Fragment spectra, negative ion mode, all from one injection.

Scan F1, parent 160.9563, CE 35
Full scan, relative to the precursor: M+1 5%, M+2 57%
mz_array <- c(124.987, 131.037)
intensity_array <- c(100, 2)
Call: Ion formula probably C6H3Cl2O-. Possibly formed in the source. Some main peaks are unassigned, so the spectrum may be mixed. RT = 49.3 min

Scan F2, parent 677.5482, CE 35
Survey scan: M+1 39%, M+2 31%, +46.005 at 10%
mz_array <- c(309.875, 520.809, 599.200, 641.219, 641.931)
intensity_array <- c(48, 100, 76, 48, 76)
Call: Likely inorganic or metal-containing ion. RT = 49.4 min

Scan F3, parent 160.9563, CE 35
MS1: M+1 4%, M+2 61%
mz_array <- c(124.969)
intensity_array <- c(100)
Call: Ion formula probably C6H3Cl2O-. Possibly formed in the source. Some main peaks are unassigned, so the spectrum may be mixed. RT = 49.4 min

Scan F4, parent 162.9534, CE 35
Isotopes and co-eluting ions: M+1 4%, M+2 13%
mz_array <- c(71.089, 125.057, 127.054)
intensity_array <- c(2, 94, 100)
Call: Likely inorganic or metal-containing ion. A better scan would help confirm this. RT = 49.4 min

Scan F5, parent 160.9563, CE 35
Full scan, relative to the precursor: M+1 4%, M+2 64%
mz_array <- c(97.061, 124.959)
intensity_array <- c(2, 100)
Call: Ion formula probably C6H3Cl2O-. Possibly formed in the source. Some main peaks are unassigned, so the spectrum may be mixed. RT = 49.4 min

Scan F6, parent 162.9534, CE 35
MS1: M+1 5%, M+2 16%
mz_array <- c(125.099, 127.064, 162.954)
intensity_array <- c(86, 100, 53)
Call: Likely inorganic or metal-containing ion. A better scan would help confirm this. RT = 49.4 min

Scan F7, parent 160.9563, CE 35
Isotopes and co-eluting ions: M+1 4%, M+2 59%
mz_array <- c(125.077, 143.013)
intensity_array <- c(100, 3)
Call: Ion formula probably C6H3Cl2O-. Possibly formed in the source. Some main peaks are unassigned, so the spectrum may be mixed. RT = 49.4 min

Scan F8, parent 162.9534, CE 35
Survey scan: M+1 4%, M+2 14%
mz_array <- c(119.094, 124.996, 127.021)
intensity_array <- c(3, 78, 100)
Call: Likely inorganic or metal-containing ion. A better scan would help confirm this. RT = 49.4 min

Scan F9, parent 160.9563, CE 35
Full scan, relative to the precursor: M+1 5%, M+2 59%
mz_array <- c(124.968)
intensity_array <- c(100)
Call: Ion formula probably C6H3Cl2O-. Possibly formed in the source. Some main peaks are unassigned, so the spectrum may be mixed. RT = 49.5 min

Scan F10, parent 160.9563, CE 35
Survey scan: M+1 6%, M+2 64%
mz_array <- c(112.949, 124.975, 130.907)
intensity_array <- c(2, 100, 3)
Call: Ion formula probably C6H3Cl2O-. Some main peaks are unassigned, so the spectrum may be mixed. RT = 49.5 min

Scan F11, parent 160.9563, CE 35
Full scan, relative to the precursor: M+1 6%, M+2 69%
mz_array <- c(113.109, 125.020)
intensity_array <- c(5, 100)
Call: Ion formula probably C6H3Cl2O-. Possibly formed in the source. Some main peaks are unassigned, so the spectrum may be mixed. RT = 49.6 min

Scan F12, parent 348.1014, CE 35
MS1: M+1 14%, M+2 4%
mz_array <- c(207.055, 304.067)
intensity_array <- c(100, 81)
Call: Tentatively Ampicillin, CC1(C)SC2C(NC(=O)C(N)c3ccccc3)C(=O)N2C1C(=O)O or a related isomer (C16H19N3O4S, [M-H]-). A better scan would help confirm this. RT = 49.6 min.
Chance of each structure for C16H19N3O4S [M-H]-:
  Ampicillin, CC1(C)SC2C(NC(=O)C(N)c3ccccc3)C(=O)N2C1C(=O)O (56%)
  CC1(C)SC2CN(NC(=O)Cc3ccccc3)C(=O)N2C1C(=O)O (6%)
  Penicillin T, CC1(C)SC2C(NC(=O)Cc3ccc(N)cc3)C(=O)N2C1C(=O)O (6%)
  cephradine, CC1=C(C(=O)O)N2C(=O)C(NC(=O)C(N)C3=CCC=CC3)C2SC1 (4%)
  not listed (28%)
Peak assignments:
  m/z 304.067 C15H14NO4S- (loss of CH4N2)
  m/z 207.055 C13H7N2O-

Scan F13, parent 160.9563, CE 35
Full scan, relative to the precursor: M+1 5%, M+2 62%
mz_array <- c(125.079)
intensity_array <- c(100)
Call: The ion is C6H3Cl2O-. Possibly formed in the source. Some main peaks are unassigned, so the spectrum may be mixed. RT = 49.6 min

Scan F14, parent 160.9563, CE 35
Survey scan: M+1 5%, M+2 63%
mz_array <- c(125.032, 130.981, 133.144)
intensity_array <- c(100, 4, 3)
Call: The ion is C6H3Cl2O-. Possibly formed in the source. Some main peaks are unassigned, so the spectrum may be mixed. RT = 49.6 min

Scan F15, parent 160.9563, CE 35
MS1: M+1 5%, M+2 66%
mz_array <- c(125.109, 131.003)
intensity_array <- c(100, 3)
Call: Ion formula probably C6H3Cl2O-. Possibly formed in the source. Some main peaks are unassigned, so the spectrum may be mixed. RT = 49.6 min

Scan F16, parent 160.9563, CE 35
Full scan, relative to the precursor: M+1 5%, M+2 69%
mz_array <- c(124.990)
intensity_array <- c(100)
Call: The ion is C6H3Cl2O-. Possibly formed in the source. Some main peaks are unassigned, so the spectrum may be mixed. RT = 49.7 min

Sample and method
Listed for the study as a whole: Jatropha curcas, blank sample
Mass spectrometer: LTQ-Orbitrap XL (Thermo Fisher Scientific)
Sample metadata: dev stage: stage 3; organism: Jatropha curcas; tissue: fruit
Title: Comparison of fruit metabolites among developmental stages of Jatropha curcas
